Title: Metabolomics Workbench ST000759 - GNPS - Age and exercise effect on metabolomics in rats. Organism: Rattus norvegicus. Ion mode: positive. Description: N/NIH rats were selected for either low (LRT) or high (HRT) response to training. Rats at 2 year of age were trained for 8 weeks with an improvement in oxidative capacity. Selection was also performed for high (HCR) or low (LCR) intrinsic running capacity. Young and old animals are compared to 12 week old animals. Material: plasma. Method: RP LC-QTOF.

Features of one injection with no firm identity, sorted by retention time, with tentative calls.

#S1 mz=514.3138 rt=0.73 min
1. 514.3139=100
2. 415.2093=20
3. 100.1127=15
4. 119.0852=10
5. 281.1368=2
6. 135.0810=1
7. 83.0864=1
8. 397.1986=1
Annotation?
Formula candidates: C30H44NO6+ 0.54. If C30H44NO6+: fragments: 415.2093 C24H31O6+, 281.1368 C15H21O5+, 135.0810 C9H11O+, 119.0852 C9H11+, 100.1127 C6H14N+, 83.0864 C6H11+.

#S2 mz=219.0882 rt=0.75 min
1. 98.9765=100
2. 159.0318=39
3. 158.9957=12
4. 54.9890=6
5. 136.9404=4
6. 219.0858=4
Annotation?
Likely metal adduct ion. Confidence 0.71.

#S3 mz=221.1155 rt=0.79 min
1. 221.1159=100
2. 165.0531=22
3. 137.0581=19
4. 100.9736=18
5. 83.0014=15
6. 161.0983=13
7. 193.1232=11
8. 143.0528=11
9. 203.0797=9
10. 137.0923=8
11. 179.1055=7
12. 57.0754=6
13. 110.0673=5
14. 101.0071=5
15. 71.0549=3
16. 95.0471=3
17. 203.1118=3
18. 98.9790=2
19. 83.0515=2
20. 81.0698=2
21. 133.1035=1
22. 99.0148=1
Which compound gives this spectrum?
Best ion formula, uncertain: C13H17O3+.

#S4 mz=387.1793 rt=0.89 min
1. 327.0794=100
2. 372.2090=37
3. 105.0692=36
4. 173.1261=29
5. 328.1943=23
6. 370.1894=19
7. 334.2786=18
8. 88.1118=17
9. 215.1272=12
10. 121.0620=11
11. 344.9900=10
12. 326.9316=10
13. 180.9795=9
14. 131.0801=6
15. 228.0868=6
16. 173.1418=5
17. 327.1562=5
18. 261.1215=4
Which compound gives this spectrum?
Best ion formula, uncertain: C22H27O6+. Some main peaks are unassigned, so the spectrum may be mixed.

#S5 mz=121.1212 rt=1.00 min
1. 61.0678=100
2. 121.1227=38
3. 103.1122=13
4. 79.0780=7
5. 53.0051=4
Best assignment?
Best ion formula, uncertain: C6H17O2+. Some main peaks are unassigned, so the spectrum may be mixed.

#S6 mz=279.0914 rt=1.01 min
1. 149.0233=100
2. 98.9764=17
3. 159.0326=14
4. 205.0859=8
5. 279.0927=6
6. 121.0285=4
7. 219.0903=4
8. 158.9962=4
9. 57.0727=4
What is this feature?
The ion is C18H16OP+. Some main peaks are unassigned, so the spectrum may be mixed.

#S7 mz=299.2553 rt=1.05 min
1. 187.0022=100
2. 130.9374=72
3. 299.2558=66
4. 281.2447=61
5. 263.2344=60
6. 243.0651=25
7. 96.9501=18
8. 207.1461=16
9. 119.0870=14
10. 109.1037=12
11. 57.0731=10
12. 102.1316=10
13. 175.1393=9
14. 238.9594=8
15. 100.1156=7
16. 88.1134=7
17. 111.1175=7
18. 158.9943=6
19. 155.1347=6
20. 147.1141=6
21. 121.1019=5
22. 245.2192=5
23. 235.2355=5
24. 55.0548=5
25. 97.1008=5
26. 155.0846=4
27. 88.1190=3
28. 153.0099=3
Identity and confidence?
The ion is C18H35O3+. A better scan would help confirm this.

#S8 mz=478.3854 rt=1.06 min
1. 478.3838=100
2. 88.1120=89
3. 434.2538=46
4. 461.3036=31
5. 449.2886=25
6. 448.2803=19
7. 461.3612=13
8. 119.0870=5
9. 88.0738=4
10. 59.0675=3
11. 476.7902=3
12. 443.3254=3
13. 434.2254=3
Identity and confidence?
Best ion formula, uncertain: C29H52NO4+.

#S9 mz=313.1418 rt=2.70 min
1. 149.0234=100 "C8H5O3+ loss of C11H16O"
2. 91.0551=81 "C7H7+"
3. 313.1455=29 "precursor"
4. 205.0874=22
5. 295.2950=21
6. 239.0731=7
7. 313.1379=7
8. 254.1443=4
9. 211.0735=4
10. 93.0383=3
Identity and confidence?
Likely Benzyl butyl phthalate, CCCCOC(=O)c1ccccc1C(=O)OCc1ccccc1 or a close isomer (C19H20O4, [M+H]+). Likely class: Benzene and substituted derivatives. Confidence 0.80.
Possible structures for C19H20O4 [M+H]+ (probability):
Benzyl butyl phthalate, CCCCOC(=O)c1ccccc1C(=O)OCc1ccccc1 (0.44)
something else (0.56)

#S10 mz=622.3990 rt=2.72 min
1. 622.4062=100 "precursor"
2. 184.0732=25 "C5H15NO4P+"
3. 562.3143=3
4. 506.2898=2 "C24H45NO8P+ loss of C7H16O"
5. 562.2914=2
6. 125.0022=1
7. 447.2347=1
Identity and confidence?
C31H61NO9P+; most likely C31H60NO9P as [M+H]+. No structure assigned. Confidence 0.75.

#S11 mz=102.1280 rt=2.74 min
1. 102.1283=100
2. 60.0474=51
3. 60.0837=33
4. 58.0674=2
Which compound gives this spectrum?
Best ion formula, uncertain: C6H16N+.

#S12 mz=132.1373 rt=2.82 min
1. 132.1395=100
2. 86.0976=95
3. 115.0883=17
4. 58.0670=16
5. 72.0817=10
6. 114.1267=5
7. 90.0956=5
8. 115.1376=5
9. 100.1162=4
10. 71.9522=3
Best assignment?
Best ion formula, uncertain: C7H18NO+. The call may need more than this one scan.

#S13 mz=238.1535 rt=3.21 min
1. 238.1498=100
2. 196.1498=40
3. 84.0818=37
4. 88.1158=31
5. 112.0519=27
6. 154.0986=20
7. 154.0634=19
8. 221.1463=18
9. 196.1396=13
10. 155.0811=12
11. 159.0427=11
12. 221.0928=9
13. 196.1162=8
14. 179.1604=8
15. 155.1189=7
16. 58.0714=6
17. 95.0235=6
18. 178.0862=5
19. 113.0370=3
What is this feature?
Fragments with one fitting formula: 95.0235 C4H3N2O+, 84.0818 C5H10N+.

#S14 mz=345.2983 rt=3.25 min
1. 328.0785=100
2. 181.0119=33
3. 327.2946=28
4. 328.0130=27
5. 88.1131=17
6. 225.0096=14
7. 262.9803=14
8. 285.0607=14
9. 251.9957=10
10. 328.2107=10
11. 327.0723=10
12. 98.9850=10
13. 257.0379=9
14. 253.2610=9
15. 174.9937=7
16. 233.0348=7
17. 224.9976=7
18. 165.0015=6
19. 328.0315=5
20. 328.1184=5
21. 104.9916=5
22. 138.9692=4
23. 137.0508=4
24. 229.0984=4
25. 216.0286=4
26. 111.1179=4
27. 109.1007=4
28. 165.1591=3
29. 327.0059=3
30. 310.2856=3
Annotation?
Best ion formula, uncertain: C20H41O4+. Some main peaks are unassigned, so the spectrum may be mixed.

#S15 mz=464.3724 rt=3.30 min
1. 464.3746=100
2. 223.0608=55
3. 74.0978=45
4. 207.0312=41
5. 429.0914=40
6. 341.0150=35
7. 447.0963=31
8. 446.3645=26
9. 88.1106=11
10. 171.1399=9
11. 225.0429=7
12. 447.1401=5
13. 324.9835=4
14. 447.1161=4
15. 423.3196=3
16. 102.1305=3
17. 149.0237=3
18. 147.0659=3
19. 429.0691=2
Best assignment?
Likely siloxane background ion. Confidence 0.95.

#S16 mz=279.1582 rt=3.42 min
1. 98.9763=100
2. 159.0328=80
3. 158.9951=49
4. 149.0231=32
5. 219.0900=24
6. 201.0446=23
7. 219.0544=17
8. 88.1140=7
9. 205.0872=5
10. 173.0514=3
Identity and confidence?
Best ion formula, uncertain: C16H23O4+. Possibly formed in the source. Some main peaks are unassigned, so the spectrum may be mixed.
